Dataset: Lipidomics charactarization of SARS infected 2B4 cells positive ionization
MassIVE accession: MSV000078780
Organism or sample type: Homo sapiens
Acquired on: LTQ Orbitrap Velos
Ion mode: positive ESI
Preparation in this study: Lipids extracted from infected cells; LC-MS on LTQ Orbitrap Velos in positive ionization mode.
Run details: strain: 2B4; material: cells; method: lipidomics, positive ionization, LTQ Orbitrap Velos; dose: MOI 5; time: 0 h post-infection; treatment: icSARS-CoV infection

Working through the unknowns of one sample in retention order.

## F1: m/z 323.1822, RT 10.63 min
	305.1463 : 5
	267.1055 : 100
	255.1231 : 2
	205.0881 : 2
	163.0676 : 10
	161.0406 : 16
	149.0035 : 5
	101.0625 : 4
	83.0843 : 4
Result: Tentative composition C18H27O5+. A better scan would help confirm this. Some main peaks are unassigned, so the spectrum may be mixed.

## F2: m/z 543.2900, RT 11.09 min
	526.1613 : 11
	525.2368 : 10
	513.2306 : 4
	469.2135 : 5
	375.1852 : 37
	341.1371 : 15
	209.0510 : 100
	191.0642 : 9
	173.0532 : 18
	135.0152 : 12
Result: [M+H]+ of C28H34N10O2, probably Cn1cc(Nc2nccc(-c3ccc4c(c3)CN(C3COC3)CCC4NC(=O)c3cn(C(C)(C)C)nn3)n2)cn1. Estimated probability 0.70.
Peaks: 341.1371 C21H17N4O+
Structure candidates for C28H34N10O2 [M+H]+, most likely first: 70% Cn1cc(Nc2nccc(-c3ccc4c(c3)CN(C3COC3)CCC4NC(=O)c3cn(C(C)(C)C)nn3)n2)cn1; 30% none of these

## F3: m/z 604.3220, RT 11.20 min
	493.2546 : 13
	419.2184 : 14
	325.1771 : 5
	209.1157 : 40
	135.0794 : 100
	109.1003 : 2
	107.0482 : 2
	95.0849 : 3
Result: [M+NH4]+ of C36H42O7, probably CC(C)(c1ccc(O)cc1)c1ccc(OCC(O)COc2ccc(C(C)(C)c3ccc(OCC(O)CO)cc3)cc2)cc1. Class: Benzene and substituted derivatives. Estimated probability 0.75.
Peaks: 493.2546 C30H37O6+ (loss of C6H9NO); 419.2184 C27H31O4+ (loss of C9H15NO3); 325.1771 C21H25O3+; 209.1157 C12H17O3+ (piece *C(C)(C)c1ccc(OCC(O)CO)cc1); 135.0794 C9H11O+ (piece *C(C)(C)c1ccc(O)cc1)
Structure candidates for C36H42O7 [M+NH4]+, most likely first: 75% CC(C)(c1ccc(O)cc1)c1ccc(OCC(O)COc2ccc(C(C)(C)c3ccc(OCC(O)CO)cc3)cc2)cc1; 4% CC(C)(c1ccc(OCC(O)CO)cc1)c1ccc(Oc2ccc(C(C)(C)c3ccc(OCC(O)CO)cc3)cc2)cc1; 21% none of these

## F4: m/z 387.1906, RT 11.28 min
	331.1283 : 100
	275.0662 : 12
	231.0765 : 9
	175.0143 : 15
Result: Neutral losses: C4H8 to 331.1283. Candidate ion formulas, none certain: C19H32O6P+ (score 0.51, explains 100%). Top candidate: [M+H]+ of C19H31O6P. Under C19H32O6P+: assigned ions: 331.1283 C15H24O6P+, 275.0662 C11H16O6P+, 231.0765 C10H16O4P+, 175.0143 C6H8O4P+. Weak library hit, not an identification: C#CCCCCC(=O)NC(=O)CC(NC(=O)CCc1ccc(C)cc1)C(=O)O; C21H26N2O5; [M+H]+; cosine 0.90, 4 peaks.

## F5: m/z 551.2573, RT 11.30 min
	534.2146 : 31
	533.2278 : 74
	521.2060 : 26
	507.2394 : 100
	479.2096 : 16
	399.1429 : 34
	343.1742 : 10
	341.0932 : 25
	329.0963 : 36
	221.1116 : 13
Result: Tentative composition C30H40NaO8+. A better scan would help confirm this.

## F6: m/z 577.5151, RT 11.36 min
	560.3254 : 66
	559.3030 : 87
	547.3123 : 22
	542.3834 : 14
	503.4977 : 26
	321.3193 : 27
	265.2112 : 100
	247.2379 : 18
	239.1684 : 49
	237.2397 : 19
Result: Tentative composition C37H69O4+. A better scan would help confirm this.

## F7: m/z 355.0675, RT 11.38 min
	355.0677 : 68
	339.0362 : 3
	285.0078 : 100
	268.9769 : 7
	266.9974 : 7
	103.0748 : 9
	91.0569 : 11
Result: Likely siloxane background ion. Estimated probability 0.95.

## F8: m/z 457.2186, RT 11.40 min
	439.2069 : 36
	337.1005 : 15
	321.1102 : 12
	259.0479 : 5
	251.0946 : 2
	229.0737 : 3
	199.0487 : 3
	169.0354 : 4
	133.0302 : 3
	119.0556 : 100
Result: Tentative composition C26H33O7+. This ion alone may not settle the call.

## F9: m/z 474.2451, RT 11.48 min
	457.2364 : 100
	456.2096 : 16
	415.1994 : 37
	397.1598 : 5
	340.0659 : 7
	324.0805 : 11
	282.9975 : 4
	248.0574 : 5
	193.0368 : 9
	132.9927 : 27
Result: Tentative composition C26H36NO7+. A better scan would help confirm this. Some main peaks are unassigned, so the spectrum may be mixed.

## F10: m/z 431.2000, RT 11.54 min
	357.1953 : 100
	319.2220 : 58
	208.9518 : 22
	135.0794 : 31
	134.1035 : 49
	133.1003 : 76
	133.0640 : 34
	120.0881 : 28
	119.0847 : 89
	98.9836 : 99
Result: Tentative composition C22H32NaO7+. A better scan would help confirm this.

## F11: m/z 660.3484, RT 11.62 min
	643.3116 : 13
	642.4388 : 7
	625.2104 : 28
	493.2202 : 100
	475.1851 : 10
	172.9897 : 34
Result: [M+NH4]+ of C39H46O8, probably CC(C)(c1ccc(OCC(O)CO)cc1)c1ccc(OCC(O)COc2ccc(C(C)(C)c3ccc(OCC4CO4)cc3)cc2)cc1. Class: Benzene and substituted derivatives. A better scan would help confirm this. Estimated probability 0.72.
Peaks: 493.2202 C29H33O7+ (loss of C10H17NO)
Structure candidates for C39H46O8 [M+NH4]+, most likely first: 72% CC(C)(c1ccc(OCC(O)CO)cc1)c1ccc(OCC(O)COc2ccc(C(C)(C)c3ccc(OCC4CO4)cc3)cc2)cc1; 28% none of these

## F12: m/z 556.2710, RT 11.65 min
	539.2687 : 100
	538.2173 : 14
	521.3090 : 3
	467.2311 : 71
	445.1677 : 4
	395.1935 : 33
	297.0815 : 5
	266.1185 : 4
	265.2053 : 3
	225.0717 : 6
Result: Tentative composition C27H42NO11+. Class: Carboxylic acids and derivatives. A better scan would help confirm this. Estimated probability 0.83.
Peaks: 539.2687 C27H41NO10+•; 445.1677 C20H29O11+ (loss of C7H13N); 395.1935 C20H29NO7+•

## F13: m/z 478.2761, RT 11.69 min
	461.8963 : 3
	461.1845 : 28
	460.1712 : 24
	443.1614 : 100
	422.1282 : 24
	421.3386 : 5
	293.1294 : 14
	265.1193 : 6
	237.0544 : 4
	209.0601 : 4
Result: The ion is C26H40NO7+. A better scan would help confirm this. Some main peaks are unassigned, so the spectrum may be mixed.

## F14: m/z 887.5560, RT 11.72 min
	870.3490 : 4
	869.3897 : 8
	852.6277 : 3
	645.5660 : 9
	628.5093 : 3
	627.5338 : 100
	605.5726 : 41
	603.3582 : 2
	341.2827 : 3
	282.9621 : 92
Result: Tentatively the lipid PI 38:4 (C47H83O13P, [M+H]+). A better scan would help confirm this. Estimated probability 0.56.
Peaks: 627.5338 C41H71O4+

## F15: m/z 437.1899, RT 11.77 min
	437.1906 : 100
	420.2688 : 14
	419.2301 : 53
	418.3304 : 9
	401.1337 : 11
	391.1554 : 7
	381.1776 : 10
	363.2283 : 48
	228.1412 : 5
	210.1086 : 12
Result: Tentative composition C24H30NaO6+. A better scan would help confirm this. Some main peaks are unassigned, so the spectrum may be mixed.
